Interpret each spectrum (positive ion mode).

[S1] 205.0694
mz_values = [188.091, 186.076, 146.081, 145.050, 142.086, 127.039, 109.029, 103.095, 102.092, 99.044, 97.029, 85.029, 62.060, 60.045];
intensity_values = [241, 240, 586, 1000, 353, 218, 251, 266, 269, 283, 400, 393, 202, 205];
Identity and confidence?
Ion formula probably C8H13O6+. tR 0.4 min.

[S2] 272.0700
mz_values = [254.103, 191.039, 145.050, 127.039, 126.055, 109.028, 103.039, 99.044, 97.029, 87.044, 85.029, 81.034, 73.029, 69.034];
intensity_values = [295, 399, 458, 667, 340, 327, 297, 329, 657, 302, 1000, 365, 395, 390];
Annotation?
Tentative formulas, best first: C10H14N3O4S+ 0.56. Top candidate: [M+H]+ of C10H13N3O4S. Under C10H14N3O4S+: main product ions: 191.039 C7H11O4S+, 145.050 C6H9O4+, 127.039 C6H7O3+, 126.055 C6H8NO2+, 109.028 C6H5O2+, 103.039 C4H7O3+, 99.044 C5H7O2+, 97.029 C5H5O2+, 87.044 C4H7O2+, 85.029 C4H5O2+, 81.034 C5H5O+, 73.029 C3H5O2+, 69.034 C4H5O+. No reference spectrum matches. tR 0.3 min.

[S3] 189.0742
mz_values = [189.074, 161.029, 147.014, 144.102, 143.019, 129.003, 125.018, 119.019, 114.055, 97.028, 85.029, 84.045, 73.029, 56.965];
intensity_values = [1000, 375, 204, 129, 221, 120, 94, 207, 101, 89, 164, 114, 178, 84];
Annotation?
By mass alone: 114.055 C5H8NO2+, 85.029 C4H5O2+, 84.045 C4H6NO+, 73.029 C3H5O2+. Possible markers: 84.045 (glutamate or glutamine fragment). No confident formula. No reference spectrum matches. tR 0.3 min.

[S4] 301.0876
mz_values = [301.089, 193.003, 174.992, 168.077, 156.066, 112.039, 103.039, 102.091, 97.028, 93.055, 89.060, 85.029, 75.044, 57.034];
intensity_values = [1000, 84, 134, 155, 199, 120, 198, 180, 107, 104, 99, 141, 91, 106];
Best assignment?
By mass alone: 103.039 C4H7O3+, 93.055 C3H9O3+, 89.060 C4H9O2+, 85.029 C4H5O2+, 75.044 C3H7O2+, 57.034 C3H5O+. Possible markers: 89.060 (polyethylene glycol unit). Tentative formulas, best first: C8H17N2O10+ 0.42. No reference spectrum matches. tR 0.4 min.

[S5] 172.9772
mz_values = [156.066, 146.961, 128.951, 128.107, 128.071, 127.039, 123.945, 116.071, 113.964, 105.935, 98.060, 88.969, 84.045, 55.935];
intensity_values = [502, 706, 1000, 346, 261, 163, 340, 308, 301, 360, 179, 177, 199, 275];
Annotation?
Reads as iron adduct ion (FeC4H7NO3+). A better scan would help confirm this. (p = 0.94). tR 0.4 min.

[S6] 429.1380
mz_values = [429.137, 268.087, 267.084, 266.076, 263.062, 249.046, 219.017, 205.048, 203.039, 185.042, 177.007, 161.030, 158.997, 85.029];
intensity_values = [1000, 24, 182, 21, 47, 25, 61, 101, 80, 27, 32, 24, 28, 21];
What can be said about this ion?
Tentatively COc1cc(C(O)C(O)CO)cc(OC)c1OC1OC(CO)C(O)C(O)C1O or a related isomer (C17H26O11, [M+Na]+). (p = 0.50). tR 0.3 min.
Candidates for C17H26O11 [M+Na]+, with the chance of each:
  0.32 COc1cc(C(O)C(O)CO)cc(OC)c1OC1OC(CO)C(O)C(O)C1O
  0.68 other
Peaks:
  429.137: C17H26NaO11+ precursor
  267.084: C11H16NaO6+
  266.076: C11H15NaO6+•
  263.062: C6H15O11+
  249.046: C5H13O11+
  205.048: C9H10NaO4+
  203.039: C4H11O9+
  185.042: C6H10NaO5+
  85.029: C4H5O2+

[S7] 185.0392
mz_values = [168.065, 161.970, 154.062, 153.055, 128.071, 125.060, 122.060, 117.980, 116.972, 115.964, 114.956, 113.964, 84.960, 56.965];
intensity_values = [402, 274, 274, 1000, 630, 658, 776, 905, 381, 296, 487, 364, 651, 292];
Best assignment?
No confident formula. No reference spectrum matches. tR 0.3 min.

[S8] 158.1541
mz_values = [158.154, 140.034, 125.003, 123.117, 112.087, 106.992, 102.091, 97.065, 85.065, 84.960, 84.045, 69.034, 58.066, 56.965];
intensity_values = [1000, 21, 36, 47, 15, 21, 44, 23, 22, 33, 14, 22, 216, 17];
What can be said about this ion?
[M+H]+ of C9H19NO; best candidate, uncertain: 2,2,6,6-Tetramethyl-4-piperidinol, CC1(C)CC(O)CC(C)(C)N1. (p = 0.60). tR 0.3 min.
Candidates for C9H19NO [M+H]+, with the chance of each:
  0.60 2,2,6,6-Tetramethyl-4-piperidinol, CC1(C)CC(O)CC(C)(C)N1
  0.40 other
Peaks:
  158.154: C9H20NO+ precursor
  123.117: C9H15+ (loss of H2O + NH3)
  102.091: C5H12NO+ (loss of C4H8)
  85.065: C5H9O+ (loss of C4H11N)
  69.034: C4H5O+ (loss of C5H15N)
  58.066: C3H8N+

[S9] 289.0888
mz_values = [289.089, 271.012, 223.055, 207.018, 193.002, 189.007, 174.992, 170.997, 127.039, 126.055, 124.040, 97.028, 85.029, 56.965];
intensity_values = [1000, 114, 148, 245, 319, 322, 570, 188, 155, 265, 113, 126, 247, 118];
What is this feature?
By mass alone: 85.029 C4H5O2+. No confident formula. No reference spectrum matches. tR 0.4 min.

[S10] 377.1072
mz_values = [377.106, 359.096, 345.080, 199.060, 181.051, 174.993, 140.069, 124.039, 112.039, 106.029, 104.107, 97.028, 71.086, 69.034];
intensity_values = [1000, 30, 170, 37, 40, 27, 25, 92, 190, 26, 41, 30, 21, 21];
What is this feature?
The ion is C13H22NaO11+. Another ion of the same compound would help confirm this. tR 0.4 min.

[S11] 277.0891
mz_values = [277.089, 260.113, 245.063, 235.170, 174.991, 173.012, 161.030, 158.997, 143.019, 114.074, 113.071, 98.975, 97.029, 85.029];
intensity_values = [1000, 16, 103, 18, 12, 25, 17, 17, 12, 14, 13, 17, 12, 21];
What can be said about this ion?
C9H18NaO8+; most likely C9H18O8 as [M+Na]+. No structure assigned. tR 0.3 min.

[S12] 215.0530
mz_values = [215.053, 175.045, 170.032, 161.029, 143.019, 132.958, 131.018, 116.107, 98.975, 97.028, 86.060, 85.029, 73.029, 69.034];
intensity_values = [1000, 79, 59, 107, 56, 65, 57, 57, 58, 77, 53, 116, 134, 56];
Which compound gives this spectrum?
The ion is C7H12NaO6+. Another ion of the same compound would help confirm this. tR 0.3 min.

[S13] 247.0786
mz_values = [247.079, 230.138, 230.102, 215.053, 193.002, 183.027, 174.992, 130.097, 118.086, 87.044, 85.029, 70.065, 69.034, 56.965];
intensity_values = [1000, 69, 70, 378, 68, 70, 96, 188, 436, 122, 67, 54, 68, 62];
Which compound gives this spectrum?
Precursor loses CH4O to 215.053. By mass alone: 87.044 C4H7O2+, 85.029 C4H5O2+, 70.065 C4H8N+. No confident formula. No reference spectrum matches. tR 0.4 min.

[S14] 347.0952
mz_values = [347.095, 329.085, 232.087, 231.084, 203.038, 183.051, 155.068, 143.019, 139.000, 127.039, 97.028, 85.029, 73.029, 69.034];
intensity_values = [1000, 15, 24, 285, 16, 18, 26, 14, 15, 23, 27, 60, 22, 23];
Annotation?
C12H20NaO10+; most likely C12H20O10 as [M+Na]+. No structure assigned. (p = 0.77). tR 0.3 min.
Peaks:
  347.095: C12H20NaO10+ precursor
  329.085: C12H18NaO9+ (loss of H2O)
  231.084: C8H16NaO6+
  155.068: C6H12NaO3+
  143.019: C2H7O7+
  139.000: C4H4NaO4+
  127.039: C6H7O3+
  97.028: C5H5O2+
  85.029: C4H5O2+
  73.029: C3H5O2+
  69.034: C4H5O+

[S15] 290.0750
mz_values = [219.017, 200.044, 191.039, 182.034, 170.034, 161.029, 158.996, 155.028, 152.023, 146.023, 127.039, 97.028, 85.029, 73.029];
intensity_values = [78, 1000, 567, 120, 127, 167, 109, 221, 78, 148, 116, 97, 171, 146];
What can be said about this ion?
By mass alone: 85.029 C4H5O2+, 73.029 C3H5O2+. No confident formula. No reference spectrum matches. tR 0.3 min.

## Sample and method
Organism: Homo sapiens
Mass spectrometer: Q Exactive
Material: arm skin swab
Time: day 7
Method: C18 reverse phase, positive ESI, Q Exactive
Extract: ethanol-water (9:1)
Accession: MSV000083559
